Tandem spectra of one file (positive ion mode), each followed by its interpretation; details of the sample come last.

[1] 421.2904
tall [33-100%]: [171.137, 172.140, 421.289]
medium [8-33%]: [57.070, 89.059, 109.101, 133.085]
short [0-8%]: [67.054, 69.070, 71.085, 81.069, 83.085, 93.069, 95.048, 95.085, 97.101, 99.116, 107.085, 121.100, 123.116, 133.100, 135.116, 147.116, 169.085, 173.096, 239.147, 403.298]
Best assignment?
Tentative composition C23H42NaO5+. Observed at 11.0 min.
Peak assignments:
  57.070: C4H9+
  67.054: C5H7+
  69.070: C5H9+
  71.085: C5H11+
  81.069: C6H9+
  95.085: C7H11+
  97.101: C7H13+
  107.085: C8H11+
  109.101: C8H13+
  121.100: C9H13+
  123.116: C9H15+
  171.137: C10H19O2+
  421.289: C23H42NaO5+ precursor

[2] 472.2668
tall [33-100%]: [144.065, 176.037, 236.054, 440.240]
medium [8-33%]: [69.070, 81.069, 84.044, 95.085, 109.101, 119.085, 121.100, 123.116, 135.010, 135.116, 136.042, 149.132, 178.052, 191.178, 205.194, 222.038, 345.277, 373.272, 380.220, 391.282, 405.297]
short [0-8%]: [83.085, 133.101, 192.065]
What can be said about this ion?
Ion C27H38NO6+, likely [M+H]+ of C27H37NO6; structure open. This scan alone may not settle the call. Observed at 11.0 min.
Peak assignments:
  69.070: C5H9+
  81.069: C6H9+
  83.085: C6H11+
  84.044: C4H6NO+
  95.085: C7H11+
  109.101: C8H13+
  119.085: C9H11+
  121.100: C9H13+
  123.116: C9H15+
  133.101: C10H13+
  135.116: C10H15+
  144.065: C6H10NO3+
  149.132: C11H17+
  191.178: C14H23+
  192.065: C10H10NO3+
  205.194: C15H25+
  222.038: C10H8NO5+
  236.054: C11H10NO5+
  373.272: C24H37O3+
  380.220: C24H30NO3+
  440.240: C26H34NO5+

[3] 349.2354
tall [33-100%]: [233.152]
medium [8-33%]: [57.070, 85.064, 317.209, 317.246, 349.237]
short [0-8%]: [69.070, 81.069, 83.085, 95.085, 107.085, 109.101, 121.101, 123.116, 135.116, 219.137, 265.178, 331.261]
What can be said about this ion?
Ion C21H33O4+, likely [M+H]+ of C21H32O4; structure open. Observed at 11.0 min.
Peak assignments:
  57.070: C4H9+
  69.070: C5H9+
  81.069: C6H9+
  85.064: C5H9O+
  95.085: C7H11+
  109.101: C8H13+
  123.116: C9H15+
  233.152: C15H21O2+
  317.209: C20H29O3+
  349.237: C21H33O4+ precursor

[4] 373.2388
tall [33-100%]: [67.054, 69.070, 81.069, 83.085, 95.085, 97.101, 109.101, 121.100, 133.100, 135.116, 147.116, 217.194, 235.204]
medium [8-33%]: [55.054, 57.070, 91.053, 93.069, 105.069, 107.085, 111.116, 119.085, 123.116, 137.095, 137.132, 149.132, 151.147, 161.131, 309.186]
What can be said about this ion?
Tentative formulas, best first: C20H37O4S+ 0.60. Top candidate: [M+H]+ of C20H36O4S. If C20H37O4S+: fragments: 309.186 C18H29O2S+, 235.204 C16H27O+, 217.194 C16H25+, 161.131 C12H17+, 151.147 C11H19+, 149.132 C11H17+, 147.116 C11H15+, 137.132 C10H17+, 137.095 C9H13O+, 135.116 C10H15+, 133.100 C10H13+, 123.116 C9H15+, 121.100 C9H13+, 119.085 C9H11+, 111.116 C8H15+, 109.101 C8H13+, 107.085 C8H11+, 105.069 C8H9+, 97.101 C7H13+, 95.085 C7H11+, 93.069 C7H9+, 91.053 C7H7+, 83.085 C6H11+, 81.069 C6H9+, 69.070 C5H9+, 67.054 C5H7+, 57.070 C4H9+, 55.054 C4H7+. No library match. Observed at 11.0 min.

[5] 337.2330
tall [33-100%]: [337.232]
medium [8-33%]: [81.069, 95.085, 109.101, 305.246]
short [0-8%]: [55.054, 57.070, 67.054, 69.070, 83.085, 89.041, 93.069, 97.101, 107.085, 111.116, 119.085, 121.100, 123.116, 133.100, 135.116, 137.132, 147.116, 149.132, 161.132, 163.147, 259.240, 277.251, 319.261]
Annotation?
The ion is C18H34NaO4+. Another ion of the same compound would help confirm this. Observed at 11.0 min.
Peak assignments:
  55.054: C4H7+
  57.070: C4H9+
  67.054: C5H7+
  69.070: C5H9+
  81.069: C6H9+
  83.085: C6H11+
  93.069: C7H9+
  95.085: C7H11+
  97.101: C7H13+
  107.085: C8H11+
  109.101: C8H13+
  111.116: C8H15+
  119.085: C9H11+
  121.100: C9H13+
  123.116: C9H15+
  133.100: C10H13+
  135.116: C10H15+
  137.132: C10H17+
  147.116: C11H15+
  149.132: C11H17+
  161.132: C12H17+
  163.147: C12H19+
  337.232: C18H34NaO4+ precursor

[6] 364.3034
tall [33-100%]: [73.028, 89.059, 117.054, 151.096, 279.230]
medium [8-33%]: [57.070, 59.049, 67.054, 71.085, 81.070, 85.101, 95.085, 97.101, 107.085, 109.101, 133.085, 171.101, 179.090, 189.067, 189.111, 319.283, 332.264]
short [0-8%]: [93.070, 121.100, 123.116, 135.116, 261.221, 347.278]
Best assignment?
Ion C19H42NO5+, likely [M+NH4]+ of C19H38O5; structure open. Observed at 11.1 min.
Peak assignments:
  57.070: C4H9+
  59.049: C3H7O+
  67.054: C5H7+
  71.085: C5H11+
  73.028: C3H5O2+
  81.070: C6H9+
  85.101: C6H13+
  93.070: C7H9+
  95.085: C7H11+
  97.101: C7H13+
  107.085: C8H11+
  109.101: C8H13+
  117.054: C5H9O3+
  121.100: C9H13+
  123.116: C9H15+
  135.116: C10H15+
  151.096: C6H15O4+
  171.101: C9H15O3+
  179.090: C7H15O5+
  189.111: C9H17O4+
  279.230: C18H31O2+
  319.283: C18H39O4+

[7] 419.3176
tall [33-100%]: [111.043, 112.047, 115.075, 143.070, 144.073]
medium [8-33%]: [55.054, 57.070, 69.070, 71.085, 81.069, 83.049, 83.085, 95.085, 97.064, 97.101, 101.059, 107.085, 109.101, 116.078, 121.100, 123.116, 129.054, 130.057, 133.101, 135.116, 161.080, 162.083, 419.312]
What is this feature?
Ion C22H44NO6+, likely [M+NH4]+ of C22H40O6; structure open. The selected precursor is its M+1 isotope peak. Observed at 11.0 min.

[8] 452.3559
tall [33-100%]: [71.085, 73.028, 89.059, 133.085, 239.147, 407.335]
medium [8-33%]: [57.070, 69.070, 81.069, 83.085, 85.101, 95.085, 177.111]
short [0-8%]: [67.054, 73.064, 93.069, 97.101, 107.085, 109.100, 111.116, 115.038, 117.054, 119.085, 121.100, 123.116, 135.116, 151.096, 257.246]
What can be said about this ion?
Ion C23H50NO7+, likely [M+NH4]+ of C23H46O7; structure open. Observed at 11.0 min.
Peak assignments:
  57.070: C4H9+
  67.054: C5H7+
  69.070: C5H9+
  71.085: C5H11+
  73.028: C3H5O2+
  73.064: C4H9O+
  81.069: C6H9+
  83.085: C6H11+
  85.101: C6H13+
  89.059: C4H9O2+
  93.069: C7H9+
  95.085: C7H11+
  97.101: C7H13+
  107.085: C8H11+
  109.100: C8H13+
  111.116: C8H15+
  115.038: C5H7O3+
  117.054: C5H9O3+
  119.085: C9H11+
  121.100: C9H13+
  123.116: C9H15+
  133.085: C6H13O3+
  135.116: C10H15+
  151.096: C6H15O4+
  177.111: C8H17O4+
  239.147: C10H23O6+
  257.246: C16H33O2+
  407.335: C22H47O6+
Candidates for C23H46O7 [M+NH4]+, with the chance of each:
  9% CCCCCCCCCCCCOCCOCCOCCOCCOCCOC=O (in silico)
  7% C=CCCCCCCCCCOCCOCCOCCOCCOCCOCCO
  84% other

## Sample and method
Listed for the study as a whole: environmental samples, Synechococcus
Mass spectrometer: Q Exactive Plus
Preparation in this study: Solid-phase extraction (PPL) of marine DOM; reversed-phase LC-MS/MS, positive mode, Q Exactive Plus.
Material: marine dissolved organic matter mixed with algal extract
Method: positive mode MS2, Q Exactive Plus
Title: DOM Inter-Laboratory-LCMS-2021-Lab030
